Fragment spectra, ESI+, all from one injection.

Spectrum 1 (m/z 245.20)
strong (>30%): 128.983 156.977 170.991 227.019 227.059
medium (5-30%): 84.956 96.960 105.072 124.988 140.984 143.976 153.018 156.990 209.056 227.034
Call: Reads as inorganic or metal-containing ion. A better scan would help confirm this. Estimated probability 0.78. Elutes at 7.4 min.

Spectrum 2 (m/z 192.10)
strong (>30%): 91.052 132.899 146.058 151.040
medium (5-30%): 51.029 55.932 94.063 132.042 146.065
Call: Reads as inorganic or metal-containing ion. A better scan would help confirm this. Estimated probability 0.78. The spectrum may be mixed. Elutes at 7.4 min.

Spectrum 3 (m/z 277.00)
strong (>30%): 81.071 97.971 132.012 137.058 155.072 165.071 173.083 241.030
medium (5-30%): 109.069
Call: Reads as inorganic or metal-containing ion. A better scan would help confirm this. Estimated probability 0.78. Elutes at 7.4 min.

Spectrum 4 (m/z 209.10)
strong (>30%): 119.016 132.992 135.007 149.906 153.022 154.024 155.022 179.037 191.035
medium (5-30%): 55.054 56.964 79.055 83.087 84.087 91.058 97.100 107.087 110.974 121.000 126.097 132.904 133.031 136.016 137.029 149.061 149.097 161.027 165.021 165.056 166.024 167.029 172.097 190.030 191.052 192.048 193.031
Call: Reads as inorganic or metal-containing ion. A better scan would help confirm this. Estimated probability 0.78. Elutes at 7.4 min.

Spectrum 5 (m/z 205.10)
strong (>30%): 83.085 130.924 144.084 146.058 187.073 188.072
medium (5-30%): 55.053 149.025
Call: Reads as inorganic or metal-containing ion. A better scan would help confirm this. Estimated probability 0.78. The spectrum may be mixed. Elutes at 7.4 min.

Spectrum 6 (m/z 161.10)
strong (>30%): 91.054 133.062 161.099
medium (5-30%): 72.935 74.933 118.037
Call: Reads as inorganic or metal-containing ion. A better scan would help confirm this. Estimated probability 0.78. Elutes at 7.4 min.

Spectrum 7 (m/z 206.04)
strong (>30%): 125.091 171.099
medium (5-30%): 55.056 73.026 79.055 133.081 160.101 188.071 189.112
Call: Reads as inorganic or metal-containing ion. A better scan would help confirm this. Estimated probability 0.78. Elutes at 7.4 min.

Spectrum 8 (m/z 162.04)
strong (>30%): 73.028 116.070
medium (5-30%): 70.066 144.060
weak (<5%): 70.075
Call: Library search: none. No formula scored well. Small ions: 73.028 C3H5O2+. Elutes at 7.4 min.

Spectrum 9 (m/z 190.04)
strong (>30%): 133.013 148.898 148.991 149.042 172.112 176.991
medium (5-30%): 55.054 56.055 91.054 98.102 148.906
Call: Reads as inorganic or metal-containing ion. A better scan would help confirm this. Estimated probability 0.78. Elutes at 7.4 min.

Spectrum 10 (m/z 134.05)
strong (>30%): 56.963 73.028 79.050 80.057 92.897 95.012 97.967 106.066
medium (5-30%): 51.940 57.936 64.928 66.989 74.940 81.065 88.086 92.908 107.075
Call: Reads as inorganic or metal-containing ion. A better scan would help confirm this. Estimated probability 0.78. Elutes at 7.4 min.

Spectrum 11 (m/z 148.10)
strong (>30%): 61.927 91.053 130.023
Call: Reads as inorganic or metal-containing ion. A better scan would help confirm this. Estimated probability 0.76. Elutes at 7.4 min.

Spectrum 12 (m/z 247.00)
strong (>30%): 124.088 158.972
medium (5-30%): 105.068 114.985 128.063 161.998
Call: Reads as inorganic or metal-containing ion. A better scan would help confirm this. Estimated probability 0.78. Elutes at 7.4 min.

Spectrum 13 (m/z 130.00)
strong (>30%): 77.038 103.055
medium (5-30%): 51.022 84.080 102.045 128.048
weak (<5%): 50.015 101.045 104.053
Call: Reads as inorganic or metal-containing ion. A better scan would help confirm this. Estimated probability 0.78. Elutes at 7.4 min.

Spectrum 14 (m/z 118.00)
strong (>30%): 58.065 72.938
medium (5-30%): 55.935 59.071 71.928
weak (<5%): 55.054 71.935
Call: Reads as inorganic or metal-containing ion. A better scan would help confirm this. Estimated probability 0.78. Elutes at 7.4 min.

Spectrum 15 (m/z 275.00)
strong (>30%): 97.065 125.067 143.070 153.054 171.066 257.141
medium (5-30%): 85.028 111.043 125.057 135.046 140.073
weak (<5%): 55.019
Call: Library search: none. No formula scored well. Elutes at 7.4 min.

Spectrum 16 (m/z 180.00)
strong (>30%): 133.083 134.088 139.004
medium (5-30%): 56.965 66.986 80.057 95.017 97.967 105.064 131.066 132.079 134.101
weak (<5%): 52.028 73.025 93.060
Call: Reads as calcium adduct ion (CaC6H8N2S+). Estimated probability 0.60. Elutes at 7.4 min.

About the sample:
Organism: Mus musculus
Mass spectrometer: ABI Sciex 5600 TripleTOF
Run details: treatment: none (chow diet); material: serum; genotype: Ahr knockout (Ahr-/-); chromatography: Reversed phase; ACQUITY UPLC BEH C18 (100 x 2.1mm,1.7um)
Project: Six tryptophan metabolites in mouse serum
